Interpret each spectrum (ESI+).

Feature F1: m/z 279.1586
strong (>30%): 149.0229 [C8H5O3+]
medium (5-30%): 57.0700 [C4H9+]
weak (<5%): 167.0335
Result: Tentatively Dibutyl phthalate, CCCCOC(=O)c1ccccc1C(=O)OCCCC or a related isomer (C16H22O4, [M+H]+). Class: Benzene and substituted derivatives.
Ranked candidates for C16H22O4 [M+H]+: Dibutyl phthalate, CCCCOC(=O)c1ccccc1C(=O)OCCCC: 0.55 | Diisobutyl phthalate, CC(C)COC(=O)c1ccccc1C(=O)OCC(C)C: 0.11 | none of these: 0.34

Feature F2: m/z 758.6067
strong (>30%): 184.0728 [C5H15NO4P+]
weak (<5%): 86.0962 88.0118 617.5383
Result: Ion formula probably C43H85NO7P+.

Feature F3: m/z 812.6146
strong (>30%): 184.0728 [C5H15NO4P+]
medium (5-30%): 812.6134 [C46H87NO8P+ (precursor)]
Result: Likely formula C46H86NO8P ([M+H]+, ion C46H87NO8P+). Class: Glycerophospholipids. This scan alone may not settle the call.

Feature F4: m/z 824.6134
strong (>30%): 184.0727 [C5H15NO4P+]
medium (5-30%): 71.9688 72.0120 137.9573 [CHNO5P+] 181.8986 352.0210 372.4059 458.6563 517.7474 559.8527
Result: Ion formula probably C47H87NO8P+.

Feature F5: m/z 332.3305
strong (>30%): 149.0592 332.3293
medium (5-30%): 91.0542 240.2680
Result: The ion is C23H42N+.

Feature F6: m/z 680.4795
strong (>30%): 551.3262 [C34H48O4P+] 607.3892 [C38H56O4P+ (loss of C4H11N)] 663.4525 [C42H64O4P+ (loss of NH3)]
medium (5-30%): 495.2625 [C30H40O4P+]
weak (<5%): 53.0277 54.9286 353.9322 549.3604
Result: [M+NH4]+ of C42H63O4P, probably Tris(2,4-di-tert-butylphenyl)phosphate, CC(C)(C)c1ccc(OP(=O)(Oc2ccc(C(C)(C)C)cc2C(C)(C)C)Oc2ccc(C(C)(C)C)cc2C(C)(C)C)c(C(C)(C)C)c1. Class: Organic phosphoric acids and derivatives.
Ranked candidates for C42H63O4P [M+NH4]+: Tris(2,4-di-tert-butylphenyl)phosphate, CC(C)(C)c1ccc(OP(=O)(Oc2ccc(C(C)(C)C)cc2C(C)(C)C)Oc2ccc(C(C)(C)C)cc2C(C)(C)C)c(C(C)(C)C)c1: 0.72 | tris(3,5-ditert-butylphenyl) phosphate, CC(C)(C)c1cc(OP(=O)(Oc2cc(C(C)(C)C)cc(C(C)(C)C)c2)Oc2cc(C(C)(C)C)cc(C(C)(C)C)c2)cc(C(C)(C)C)c1: 0.04 | none of these: 0.24

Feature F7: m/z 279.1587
strong (>30%): 149.0230 [C8H5O3+]
medium (5-30%): 57.0701 [C4H9+]
weak (<5%): 167.0331
Result: Tentatively Dibutyl phthalate, CCCCOC(=O)c1ccccc1C(=O)OCCCC or a related isomer (C16H22O4, [M+H]+).
Ranked candidates for C16H22O4 [M+H]+: Dibutyl phthalate, CCCCOC(=O)c1ccccc1C(=O)OCCCC: 0.55 | Diisobutyl phthalate, CC(C)COC(=O)c1ccccc1C(=O)OCC(C)C: 0.11 | none of these: 0.34

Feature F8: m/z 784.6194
strong (>30%): 184.0728 [C5H15NO4P+]
weak (<5%): 86.0961 104.1068 162.9557 231.1272 373.9932 666.3331 769.2474 777.2267 784.6139 [C45H87NO7P+ (precursor)]
Result: Ion formula probably C45H87NO7P+. This scan alone may not settle the call.

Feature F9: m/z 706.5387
strong (>30%): 184.0729 [C5H15NO4P+] 565.5175 [C36H69O4+]
medium (5-30%): 57.0803 357.9121 485.1988 494.2344 583.4362
Result: Ion formula probably C38H77NO8P+. Class: Glycerophospholipids.

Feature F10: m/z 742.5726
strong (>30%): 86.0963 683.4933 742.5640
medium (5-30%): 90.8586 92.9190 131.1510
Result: Candidate ion formulas, none certain: C40H82NNaO7P+ (54% of fragment height). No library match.

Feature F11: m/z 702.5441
strong (>30%): 313.2742 [C19H37O3+] 339.2890 [C21H39O3+]
medium (5-30%): 98.9328 104.0057 111.0525 331.0090
Result: Ion formula probably C39H77NO7P+.

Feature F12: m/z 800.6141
strong (>30%): 184.0727 [C5H15NO4P+]
medium (5-30%): 800.6109 [C45H87NO8P+ (precursor)]
Result: Ion formula probably C45H87NO8P+.

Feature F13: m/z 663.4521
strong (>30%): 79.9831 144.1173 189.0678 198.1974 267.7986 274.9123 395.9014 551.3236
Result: Ion formula probably C42H64O4P+. This scan alone may not settle the call. Much of the strong signal is not assigned to this ion.

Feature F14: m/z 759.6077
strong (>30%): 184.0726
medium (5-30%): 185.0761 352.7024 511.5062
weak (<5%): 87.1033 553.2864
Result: Ion formula probably C43H85NO7P+.

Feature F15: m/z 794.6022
strong (>30%): 184.0725 653.5469 735.5250 [C41H77NaO7P+ (loss of C3H9N)] 794.6003 [C44H86NNaO7P+ (precursor)]
medium (5-30%): 86.0962 [C5H12N+] 146.9815 [C2H5NaO4P+] 589.5504 [C37H74NaO3+] 611.0283 611.5296 766.0878
Result: Ion formula probably C44H86NNaO7P+. Class: Glycerophospholipids.

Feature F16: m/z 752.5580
strong (>30%): 262.9063 361.2731 [C23H37O3+] 363.2870 [C23H39O3+]
medium (5-30%): 66.9181 75.0929 390.2759 [C20H41NO4P+] 689.2225
Result: Ion formula probably C43H79NO7P+. Class: Glycerophospholipids.

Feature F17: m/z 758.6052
strong (>30%): 184.0727 [C5H15NO4P+]
medium (5-30%): 758.6024 [C43H85NO7P+ (precursor)]
weak (<5%): 617.5490 [C40H73O4+]
Result: Likely formula C43H84NO7P ([M+H]+, ion C43H85NO7P+). Class: Glycerophospholipids.

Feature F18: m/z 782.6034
strong (>30%): 184.0726 [C5H15NO4P+]
medium (5-30%): 782.5983 [C45H85NO7P+ (precursor)]
weak (<5%): 65.0193 226.8383 322.1471 593.0699
Result: Ion formula probably C45H85NO7P+.

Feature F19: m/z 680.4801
strong (>30%): 551.3259 [C34H48O4P+] 607.3889 [C38H56O4P+ (loss of C4H11N)] 663.4511 [C42H64O4P+ (loss of NH3)]
medium (5-30%): 86.9531 93.0737 472.4801 495.2643 [C30H40O4P+] 642.7248
Result: [M+NH4]+ of C42H63O4P, probably Tris(2,4-di-tert-butylphenyl)phosphate, CC(C)(C)c1ccc(OP(=O)(Oc2ccc(C(C)(C)C)cc2C(C)(C)C)Oc2ccc(C(C)(C)C)cc2C(C)(C)C)c(C(C)(C)C)c1. Class: Organic phosphoric acids and derivatives.
Ranked candidates for C42H63O4P [M+NH4]+: Tris(2,4-di-tert-butylphenyl)phosphate, CC(C)(C)c1ccc(OP(=O)(Oc2ccc(C(C)(C)C)cc2C(C)(C)C)Oc2ccc(C(C)(C)C)cc2C(C)(C)C)c(C(C)(C)C)c1: 0.72 | tris(3,5-ditert-butylphenyl) phosphate, CC(C)(C)c1cc(OP(=O)(Oc2cc(C(C)(C)C)cc(C(C)(C)C)c2)Oc2cc(C(C)(C)C)cc(C(C)(C)C)c2)cc(C(C)(C)C)c1: 0.04 | none of these: 0.24

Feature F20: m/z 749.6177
strong (>30%): 184.0727 [C5H15NO4P+] 185.0763
medium (5-30%): 186.0784 313.2726 [C19H37O3+] 734.0610
Result: Ion formula probably C41H86N2O7P+. This ion alone may not settle the call.

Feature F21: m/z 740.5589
strong (>30%): 363.2892 [C23H39O3+] 631.9141
medium (5-30%): 56.0490 [C3H6N+] 72.0180 420.8888 497.0046
Result: Ion formula probably C42H79NO7P+. Class: Glycerophospholipids.

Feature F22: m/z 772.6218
strong (>30%): 184.0727 [C5H15NO4P+]
medium (5-30%): 772.6192 [C44H87NO7P+ (precursor)]
Result: Likely formula C44H86NO7P ([M+H]+, ion C44H87NO7P+). Class: Glycerophospholipids.

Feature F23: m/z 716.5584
strong (>30%): 327.2883 [C20H39O3+] 339.2865
medium (5-30%): 345.9030 390.2733
Result: The ion is C40H79NO7P+. Class: Glycerophospholipids. This scan alone may not settle the call.

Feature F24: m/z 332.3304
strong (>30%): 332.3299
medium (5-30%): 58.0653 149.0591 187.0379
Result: Ion formula probably C23H42N+.

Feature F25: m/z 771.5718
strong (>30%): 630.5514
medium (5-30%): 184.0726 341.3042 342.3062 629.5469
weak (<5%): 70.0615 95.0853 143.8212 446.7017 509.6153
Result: The ion is C43H81NO8P+. The selected precursor is its M+1 isotope peak.

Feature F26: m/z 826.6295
strong (>30%): 184.0728 [C5H15NO4P+]
medium (5-30%): 826.6181
weak (<5%): 81.9022 123.1663 591.9636
Result: Likely formula C47H88NO8P ([M+H]+, ion C47H89NO8P+). Class: Glycerophospholipids.

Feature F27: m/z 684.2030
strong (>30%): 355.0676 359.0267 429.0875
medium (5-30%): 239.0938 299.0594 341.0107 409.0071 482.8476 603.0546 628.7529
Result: Likely siloxane background ion.

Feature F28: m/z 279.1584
strong (>30%): 149.0229 [C8H5O3+]
medium (5-30%): 57.0701 [C4H9+]
weak (<5%): 167.0336
Result: Tentatively Dibutyl phthalate, CCCCOC(=O)c1ccccc1C(=O)OCCCC or a related isomer (C16H22O4, [M+H]+). Class: Benzene and substituted derivatives.
Ranked candidates for C16H22O4 [M+H]+: Dibutyl phthalate, CCCCOC(=O)c1ccccc1C(=O)OCCCC: 0.52 | Diisobutyl phthalate, CC(C)COC(=O)c1ccccc1C(=O)OCC(C)C: 0.15 | none of these: 0.33

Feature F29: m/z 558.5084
strong (>30%): 285.2413 [C17H33O3+] 313.2723 [C19H37O3+] 523.4732
medium (5-30%): 90.8628
Result: Ion formula probably C33H68NO5+.

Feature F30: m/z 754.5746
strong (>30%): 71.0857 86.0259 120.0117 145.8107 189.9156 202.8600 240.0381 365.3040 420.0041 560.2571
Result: Ion formula probably C43H81NO7P+. Much of the strong signal is not assigned to this ion.

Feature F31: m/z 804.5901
strong (>30%): 184.0725 [C5H15NO4P+] 413.3024
medium (5-30%): 62.9724 185.0764 352.6512 444.4642 506.4703 654.5518 656.2857 799.3521
Result: Ion formula probably C47H83NO7P+. Class: Glycerophospholipids.

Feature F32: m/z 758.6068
strong (>30%): 184.0725 [C5H15NO4P+] 617.5479 [C40H73O4+]
medium (5-30%): 186.0755 204.0860 211.8023 330.1895 341.3036 [C21H41O3+] 488.5959 697.9712
weak (<5%): 202.1046
Result: Ion formula probably C43H85NO7P+. This scan alone may not settle the call.

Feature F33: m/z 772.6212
strong (>30%): 184.0727 [C5H15NO4P+]
medium (5-30%): 772.6213 [C44H87NO7P+ (precursor)]
weak (<5%): 631.5541
Result: Likely formula C44H86NO7P ([M+H]+, ion C44H87NO7P+). Class: Glycerophospholipids.

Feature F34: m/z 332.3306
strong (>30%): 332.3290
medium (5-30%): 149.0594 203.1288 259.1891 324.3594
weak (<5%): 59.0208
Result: Ion formula probably C23H42N+.

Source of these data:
Organism: Homo sapiens
Instrument: Thermo Q Exactive Orbitrap
Extract: butanol-methanol 1:1
Strain: CWR22res
Material: prostate cancer cells
Genotype: THEM6 overexpression
Sample metadata: chromatography: Reversed phase; Acquity CSH C18 (100 x 2.1mm, 1.7um); condition: CWR22res_T6_OE
Study: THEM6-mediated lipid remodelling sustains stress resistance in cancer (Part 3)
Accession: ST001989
